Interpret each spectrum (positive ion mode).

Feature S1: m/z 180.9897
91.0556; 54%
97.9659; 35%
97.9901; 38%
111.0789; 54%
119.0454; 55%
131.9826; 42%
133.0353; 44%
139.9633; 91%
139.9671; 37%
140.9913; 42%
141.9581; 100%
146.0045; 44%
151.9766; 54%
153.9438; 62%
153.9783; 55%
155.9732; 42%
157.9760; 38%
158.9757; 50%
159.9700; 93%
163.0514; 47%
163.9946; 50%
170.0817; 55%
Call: Precursor loses HCN to 153.9783. No formula scored well. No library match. Elutes at 54 s.

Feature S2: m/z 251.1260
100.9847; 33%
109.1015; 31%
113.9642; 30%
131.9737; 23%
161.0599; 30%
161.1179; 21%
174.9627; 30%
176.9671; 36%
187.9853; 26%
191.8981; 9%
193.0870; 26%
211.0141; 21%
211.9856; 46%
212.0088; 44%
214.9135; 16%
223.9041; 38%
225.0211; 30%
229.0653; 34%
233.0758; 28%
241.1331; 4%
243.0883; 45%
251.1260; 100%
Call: Tentative composition C12H20NaO4+. This spectrum alone may not be enough to confirm it. Much of the strong signal is not assigned to this ion. Elutes at 145 s.

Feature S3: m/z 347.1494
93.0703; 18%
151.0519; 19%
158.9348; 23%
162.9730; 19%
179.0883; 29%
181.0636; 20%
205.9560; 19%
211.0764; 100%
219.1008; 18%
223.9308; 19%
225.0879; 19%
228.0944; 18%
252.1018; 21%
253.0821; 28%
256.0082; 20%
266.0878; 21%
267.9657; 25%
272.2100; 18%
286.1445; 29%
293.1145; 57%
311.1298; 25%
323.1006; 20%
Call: Precursor loses 2 H2O to 311.1298. Fragments: 311.1298 C19H19O4+, 211.0764 C14H11O2+, 93.0703 C7H9+. Tentative composition C19H23O6+. Much of the strong signal is not assigned to this ion. Elutes at 157 s.

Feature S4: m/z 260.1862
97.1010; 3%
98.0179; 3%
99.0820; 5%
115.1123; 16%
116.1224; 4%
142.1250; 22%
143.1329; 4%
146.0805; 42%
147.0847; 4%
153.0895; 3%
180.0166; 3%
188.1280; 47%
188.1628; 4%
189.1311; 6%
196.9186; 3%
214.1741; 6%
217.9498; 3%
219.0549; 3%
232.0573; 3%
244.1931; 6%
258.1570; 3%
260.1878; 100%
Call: By mass alone: 146.0805 C6H12NO3+, 99.0820 C6H11O+, 97.1010 C7H13+. No formula scored well. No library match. Elutes at 162 s.

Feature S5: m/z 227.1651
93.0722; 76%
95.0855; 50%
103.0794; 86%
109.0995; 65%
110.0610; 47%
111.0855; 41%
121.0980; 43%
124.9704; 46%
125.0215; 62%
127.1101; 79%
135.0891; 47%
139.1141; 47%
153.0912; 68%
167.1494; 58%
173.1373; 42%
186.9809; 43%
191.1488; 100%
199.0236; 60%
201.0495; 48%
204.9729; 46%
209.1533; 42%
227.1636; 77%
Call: Precursor loses H2O to 209.1533. Tentative composition C13H23O3+. Much of the strong signal is not assigned to this ion. Elutes at 187 s.

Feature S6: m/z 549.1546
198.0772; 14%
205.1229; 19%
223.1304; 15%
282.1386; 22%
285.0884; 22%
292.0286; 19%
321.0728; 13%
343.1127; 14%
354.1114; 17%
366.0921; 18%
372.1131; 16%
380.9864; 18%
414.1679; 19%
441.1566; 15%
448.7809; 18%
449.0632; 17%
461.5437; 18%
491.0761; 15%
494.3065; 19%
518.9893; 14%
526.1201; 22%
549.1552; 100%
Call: Tentative composition C24H30NaO13+. Another ion of the same compound would help confirm this. Elutes at 204 s.

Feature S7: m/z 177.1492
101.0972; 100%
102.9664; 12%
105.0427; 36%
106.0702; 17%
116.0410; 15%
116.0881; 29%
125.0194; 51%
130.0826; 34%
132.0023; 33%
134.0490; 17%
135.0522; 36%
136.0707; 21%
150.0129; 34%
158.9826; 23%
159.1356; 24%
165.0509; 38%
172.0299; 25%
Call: Tentative composition C9H21O3+. Much of the strong signal is not assigned to this ion. Elutes at 207 s.

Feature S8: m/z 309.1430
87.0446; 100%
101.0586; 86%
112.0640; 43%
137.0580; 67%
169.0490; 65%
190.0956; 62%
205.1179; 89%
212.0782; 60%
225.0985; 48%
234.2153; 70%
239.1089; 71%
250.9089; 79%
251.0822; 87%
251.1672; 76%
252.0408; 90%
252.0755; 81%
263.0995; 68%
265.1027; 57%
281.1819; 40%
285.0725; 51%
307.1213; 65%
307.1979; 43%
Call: Precursor loses C2H6O to 263.0995. By mass alone: 87.0446 C4H7O2+. No formula scored well. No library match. Elutes at 299 s.

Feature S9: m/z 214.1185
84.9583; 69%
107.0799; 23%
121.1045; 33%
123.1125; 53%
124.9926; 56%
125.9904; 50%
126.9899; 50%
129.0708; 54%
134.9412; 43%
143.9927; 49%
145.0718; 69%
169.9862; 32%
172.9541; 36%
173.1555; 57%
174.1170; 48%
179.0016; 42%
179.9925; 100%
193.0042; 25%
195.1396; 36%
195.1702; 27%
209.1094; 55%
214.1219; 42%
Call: No formula scored well. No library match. Elutes at 339 s.

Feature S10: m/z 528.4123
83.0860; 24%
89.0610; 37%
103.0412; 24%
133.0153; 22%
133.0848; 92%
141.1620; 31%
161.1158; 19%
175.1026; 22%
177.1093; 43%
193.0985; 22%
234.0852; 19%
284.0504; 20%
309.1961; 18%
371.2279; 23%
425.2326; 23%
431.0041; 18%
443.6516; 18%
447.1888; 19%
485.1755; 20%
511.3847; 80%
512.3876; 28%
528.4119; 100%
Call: Precursor loses NH3 to 511.3847. Assigned ions: 511.3847 C26H55O9+, 89.0610 C4H9O2+, 83.0860 C6H11+. Tentative composition C26H58NO9+. Elutes at 368 s.

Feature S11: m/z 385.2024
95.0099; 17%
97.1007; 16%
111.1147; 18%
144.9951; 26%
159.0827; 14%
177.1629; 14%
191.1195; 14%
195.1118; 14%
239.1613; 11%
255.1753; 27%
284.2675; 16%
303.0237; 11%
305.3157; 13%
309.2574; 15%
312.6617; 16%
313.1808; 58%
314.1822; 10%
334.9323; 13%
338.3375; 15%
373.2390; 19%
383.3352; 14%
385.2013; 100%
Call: Peaks explained: 313.1808 C20H25O3+, 255.1753 C18H23O+, 177.1629 C13H21+, 97.1007 C7H13+. Tentative composition C23H29O5+. Much of the strong signal is not assigned to this ion. Elutes at 375 s.

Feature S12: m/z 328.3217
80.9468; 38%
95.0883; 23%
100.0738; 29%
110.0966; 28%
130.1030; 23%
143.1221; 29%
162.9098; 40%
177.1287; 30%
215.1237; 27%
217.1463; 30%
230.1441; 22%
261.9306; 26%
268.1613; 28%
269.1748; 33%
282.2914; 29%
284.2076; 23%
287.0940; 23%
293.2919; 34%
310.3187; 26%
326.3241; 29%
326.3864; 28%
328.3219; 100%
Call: Tentative composition C20H42NO2+. Much of the strong signal is not assigned to this ion. Elutes at 486 s.

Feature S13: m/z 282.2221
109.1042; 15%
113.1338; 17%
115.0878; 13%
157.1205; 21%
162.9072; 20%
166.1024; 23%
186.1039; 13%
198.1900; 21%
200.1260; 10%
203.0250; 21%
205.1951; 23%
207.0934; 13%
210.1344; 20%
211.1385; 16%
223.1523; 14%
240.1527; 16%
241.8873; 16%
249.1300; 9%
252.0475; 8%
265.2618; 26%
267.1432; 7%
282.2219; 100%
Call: By mass alone: 113.1338 C8H17+. No formula scored well. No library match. Elutes at 486 s.

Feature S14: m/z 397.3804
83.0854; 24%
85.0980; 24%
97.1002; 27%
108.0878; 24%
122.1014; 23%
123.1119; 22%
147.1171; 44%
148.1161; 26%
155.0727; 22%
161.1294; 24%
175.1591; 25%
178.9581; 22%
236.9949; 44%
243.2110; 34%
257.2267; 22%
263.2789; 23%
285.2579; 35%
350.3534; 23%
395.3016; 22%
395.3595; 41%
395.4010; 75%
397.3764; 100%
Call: By mass alone: 147.1171 C11H15+, 97.1002 C7H13+, 83.0854 C6H11+. No formula scored well. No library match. Elutes at 511 s.

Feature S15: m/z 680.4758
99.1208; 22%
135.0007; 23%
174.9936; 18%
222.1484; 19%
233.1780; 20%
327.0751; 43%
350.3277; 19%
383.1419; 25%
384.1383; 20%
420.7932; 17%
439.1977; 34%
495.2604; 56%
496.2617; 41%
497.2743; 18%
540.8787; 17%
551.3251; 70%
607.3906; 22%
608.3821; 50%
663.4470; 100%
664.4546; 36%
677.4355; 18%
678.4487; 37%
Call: Precursor loses NH3 to 663.4470. Tentative composition C42H67NO4P+. Another ion of the same compound would help confirm this. Elutes at 523 s.

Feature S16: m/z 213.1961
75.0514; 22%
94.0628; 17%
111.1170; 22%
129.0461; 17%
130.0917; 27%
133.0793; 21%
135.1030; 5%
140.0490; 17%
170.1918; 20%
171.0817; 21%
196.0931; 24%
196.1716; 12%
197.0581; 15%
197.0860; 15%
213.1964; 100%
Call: By mass alone: 170.1918 C11H24N+, 111.1170 C8H15+. No formula scored well. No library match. Elutes at 593 s.

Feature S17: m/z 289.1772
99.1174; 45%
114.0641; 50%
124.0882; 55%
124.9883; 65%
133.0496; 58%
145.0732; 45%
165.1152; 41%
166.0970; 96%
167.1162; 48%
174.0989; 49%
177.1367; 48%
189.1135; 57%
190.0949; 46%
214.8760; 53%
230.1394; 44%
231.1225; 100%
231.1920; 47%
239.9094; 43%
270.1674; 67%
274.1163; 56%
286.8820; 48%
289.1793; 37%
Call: By mass alone: 99.1174 C7H15+. No formula scored well. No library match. Elutes at 598 s.

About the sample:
Listed for the study as a whole: Homo sapiens, environmental samples
Instrument: maXis
Preparation in this study: Skin swabs extracted; C18 reversed-phase LC-MS/MS, positive mode, maXis qTOF.
Sample: material: Purel hand sanitizer; method: C18 reversed-phase, positive mode, maXis
Dataset: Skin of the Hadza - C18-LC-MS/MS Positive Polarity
